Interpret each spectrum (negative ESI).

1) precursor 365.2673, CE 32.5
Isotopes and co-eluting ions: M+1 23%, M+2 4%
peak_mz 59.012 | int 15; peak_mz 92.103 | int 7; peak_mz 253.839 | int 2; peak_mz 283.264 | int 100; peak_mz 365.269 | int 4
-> Best ion formula, uncertain: C20H38NaO4-. Another ion of the same compound would help confirm this. Confidence 0.59. Observed at 168 s.
Assigned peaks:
- 283.264: C18H35O2-
- 365.269: C20H38NaO4- precursor

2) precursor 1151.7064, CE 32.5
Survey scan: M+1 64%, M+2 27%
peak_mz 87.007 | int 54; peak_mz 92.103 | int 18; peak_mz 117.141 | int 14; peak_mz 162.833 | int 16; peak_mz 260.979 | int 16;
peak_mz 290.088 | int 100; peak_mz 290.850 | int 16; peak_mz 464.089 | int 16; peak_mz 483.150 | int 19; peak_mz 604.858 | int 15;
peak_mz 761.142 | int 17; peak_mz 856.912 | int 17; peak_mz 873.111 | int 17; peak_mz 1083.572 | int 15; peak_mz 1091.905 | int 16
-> Tentatively GM3 d18:1/16:0, CCCCCCCCCCCCCC=CC(O)C(COC1OC(CO)C(OC2OC(CO)C(O)C(OC3(C(=O)O)CC(O)C(NC(C)=O)C(C(O)C(O)CO)O3)C2O)C(O)C1O)NC(=O)CCCCCCCCCCCCCCC or a related isomer (C57H104N2O21, [M-H]-). Observed at 170 s.

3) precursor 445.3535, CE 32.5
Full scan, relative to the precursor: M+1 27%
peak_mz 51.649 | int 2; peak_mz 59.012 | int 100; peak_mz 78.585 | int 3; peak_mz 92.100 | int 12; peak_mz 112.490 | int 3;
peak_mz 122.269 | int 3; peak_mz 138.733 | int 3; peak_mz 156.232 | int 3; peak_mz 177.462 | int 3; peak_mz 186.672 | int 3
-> Best ion formula, uncertain: C25H49O6-. This scan alone may not settle the call. Observed at 173 s.

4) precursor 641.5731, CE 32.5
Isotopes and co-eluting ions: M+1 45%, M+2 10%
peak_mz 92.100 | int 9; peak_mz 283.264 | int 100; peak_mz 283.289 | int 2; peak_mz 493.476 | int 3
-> Ion formula C39H77O6-; adduct and structure open. This scan alone may not settle the call. Confidence 0.93. Observed at 174 s.
Assigned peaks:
- 283.264: C18H35O2-

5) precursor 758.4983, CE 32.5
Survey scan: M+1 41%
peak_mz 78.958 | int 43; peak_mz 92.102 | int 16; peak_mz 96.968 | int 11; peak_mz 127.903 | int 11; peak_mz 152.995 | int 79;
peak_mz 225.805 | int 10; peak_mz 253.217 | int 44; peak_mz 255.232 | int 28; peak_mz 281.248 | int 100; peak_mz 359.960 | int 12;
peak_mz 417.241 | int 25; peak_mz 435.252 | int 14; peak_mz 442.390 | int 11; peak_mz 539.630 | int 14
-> C40H73NO10P-; most likely C40H74NO10P as [M-H]-. No structure assigned. Class: Glycerophospholipids. This scan alone may not settle the call. Confidence 0.93. Observed at 174 s.
Assigned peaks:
- 152.995: C3H6O5P-
- 253.217: C16H29O2-
- 255.232: C16H31O2-
- 281.248: C18H33O2-
- 417.241: C21H38O6P-
- 435.252: C21H40O7P-
- 442.390: C26H52NO4-

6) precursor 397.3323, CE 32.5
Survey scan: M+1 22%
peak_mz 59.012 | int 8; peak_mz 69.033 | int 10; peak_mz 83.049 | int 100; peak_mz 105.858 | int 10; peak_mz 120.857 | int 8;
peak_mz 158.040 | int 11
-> Best ion formula, uncertain: C24H45O4-. Observed at 174 s.

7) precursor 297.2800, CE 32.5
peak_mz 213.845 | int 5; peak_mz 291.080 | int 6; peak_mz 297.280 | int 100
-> Best ion formula, uncertain: C19H37O2-. This scan alone may not settle the call. The spectrum may be mixed. Observed at 174 s.

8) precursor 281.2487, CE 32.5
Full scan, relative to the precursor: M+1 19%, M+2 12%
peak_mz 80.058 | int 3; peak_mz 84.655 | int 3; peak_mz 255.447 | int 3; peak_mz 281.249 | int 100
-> Best ion formula, uncertain: C18H33O2-. This scan alone may not settle the call. Observed at 175 s.

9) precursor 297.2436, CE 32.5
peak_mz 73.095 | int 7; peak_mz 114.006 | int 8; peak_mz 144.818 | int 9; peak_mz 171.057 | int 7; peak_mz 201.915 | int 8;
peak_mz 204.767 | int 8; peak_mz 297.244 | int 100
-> Best ion formula, uncertain: C18H33O3-. The spectrum may be mixed. Observed at 175 s.

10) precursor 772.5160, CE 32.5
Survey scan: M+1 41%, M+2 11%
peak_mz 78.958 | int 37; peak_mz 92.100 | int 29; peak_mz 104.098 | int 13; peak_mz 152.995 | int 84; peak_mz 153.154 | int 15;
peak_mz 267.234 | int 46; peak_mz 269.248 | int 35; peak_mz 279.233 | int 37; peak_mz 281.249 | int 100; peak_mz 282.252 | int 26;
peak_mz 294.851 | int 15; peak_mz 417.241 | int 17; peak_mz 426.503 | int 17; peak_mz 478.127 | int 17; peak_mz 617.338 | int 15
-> Best ion formula, uncertain: C41H75NO10P-. This scan alone may not settle the call. Observed at 178 s.

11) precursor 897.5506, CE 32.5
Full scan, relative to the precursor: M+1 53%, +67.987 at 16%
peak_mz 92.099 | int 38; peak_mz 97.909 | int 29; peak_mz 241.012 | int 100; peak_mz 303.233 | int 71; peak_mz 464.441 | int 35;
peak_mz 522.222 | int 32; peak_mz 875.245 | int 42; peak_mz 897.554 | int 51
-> Likely the lipid PI 39:5 (C48H83O13P, [M-H]-). Confidence 0.72. Observed at 179 s.
Assigned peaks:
- 241.012: C6H10O8P-
- 303.233: C20H31O2-
- 522.222: C23H39O11P-•
- 897.554: C48H82O13P- precursor

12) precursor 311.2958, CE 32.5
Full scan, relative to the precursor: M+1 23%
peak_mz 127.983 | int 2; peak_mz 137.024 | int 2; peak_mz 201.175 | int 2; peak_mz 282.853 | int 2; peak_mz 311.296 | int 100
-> Best ion formula, uncertain: C20H39O2-. Observed at 179 s.

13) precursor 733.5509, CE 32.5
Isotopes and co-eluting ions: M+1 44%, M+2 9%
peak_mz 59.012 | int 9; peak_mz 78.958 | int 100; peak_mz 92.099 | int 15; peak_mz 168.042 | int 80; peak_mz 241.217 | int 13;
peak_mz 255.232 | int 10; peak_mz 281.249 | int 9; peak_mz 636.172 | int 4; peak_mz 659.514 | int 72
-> Ion formula C39H78N2O8P-; adduct and structure open. Confidence 0.99. Observed at 179 s.
Assigned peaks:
- 168.042: C4H11NO4P-
- 241.217: C15H29O2-
- 255.232: C16H31O2-
- 281.249: C18H33O2-
- 659.514: C36H72N2O6P-

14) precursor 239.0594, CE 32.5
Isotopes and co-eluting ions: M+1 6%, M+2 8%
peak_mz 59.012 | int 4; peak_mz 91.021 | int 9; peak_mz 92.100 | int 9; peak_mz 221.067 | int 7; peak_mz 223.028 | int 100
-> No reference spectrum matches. Ranked ion formulas (unconfirmed): C8H15O6S- (41% of fragment height). Observed at 180 s.

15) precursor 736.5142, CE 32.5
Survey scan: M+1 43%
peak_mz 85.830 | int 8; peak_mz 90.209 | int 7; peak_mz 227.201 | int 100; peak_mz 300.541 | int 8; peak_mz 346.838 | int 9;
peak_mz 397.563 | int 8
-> Best ion formula, uncertain: C38H75NO10P-. Class: Glycerophospholipids. This scan alone may not settle the call. Confidence 0.89. Observed at 181 s.
Assigned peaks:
- 227.201: C14H27O2-

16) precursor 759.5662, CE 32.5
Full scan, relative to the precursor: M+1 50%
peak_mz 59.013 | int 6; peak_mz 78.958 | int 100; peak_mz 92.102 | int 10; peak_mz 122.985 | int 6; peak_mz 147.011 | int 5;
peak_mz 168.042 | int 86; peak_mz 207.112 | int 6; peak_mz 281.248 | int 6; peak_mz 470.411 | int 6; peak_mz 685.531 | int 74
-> Ion formula C41H80N2O8P-; adduct and structure open. Observed at 182 s.

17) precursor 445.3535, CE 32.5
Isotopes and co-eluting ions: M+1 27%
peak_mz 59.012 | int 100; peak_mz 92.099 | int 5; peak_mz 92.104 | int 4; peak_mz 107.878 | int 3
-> Best ion formula, uncertain: C25H49O6-. This scan alone may not settle the call. Observed at 182 s.

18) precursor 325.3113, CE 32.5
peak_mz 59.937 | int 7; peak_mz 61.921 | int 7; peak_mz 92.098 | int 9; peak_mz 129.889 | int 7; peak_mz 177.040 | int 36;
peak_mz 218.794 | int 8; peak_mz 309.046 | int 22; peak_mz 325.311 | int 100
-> Best ion formula, uncertain: C21H41O2-. This scan alone may not settle the call. The spectrum may be mixed. Observed at 184 s.

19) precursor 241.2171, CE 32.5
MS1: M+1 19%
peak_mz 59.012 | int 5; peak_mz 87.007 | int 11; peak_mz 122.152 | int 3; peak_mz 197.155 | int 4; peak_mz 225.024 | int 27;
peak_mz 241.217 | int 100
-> Ion formula C15H29O2-; adduct and structure open. May be an in-source fragment. Observed at 185 s.

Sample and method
Source: Homo sapiens
Mass spectrometer: Thermo Q Exactive Orbitrap
This injection: method: negative ion mode, C18 reversed phase; material: melanoma cells; strain: A375; extract: methanol; chromatography: Reversed phase; Phenomenex Kinetex C18 (30 x 2.1mm,1.7 um)
Title: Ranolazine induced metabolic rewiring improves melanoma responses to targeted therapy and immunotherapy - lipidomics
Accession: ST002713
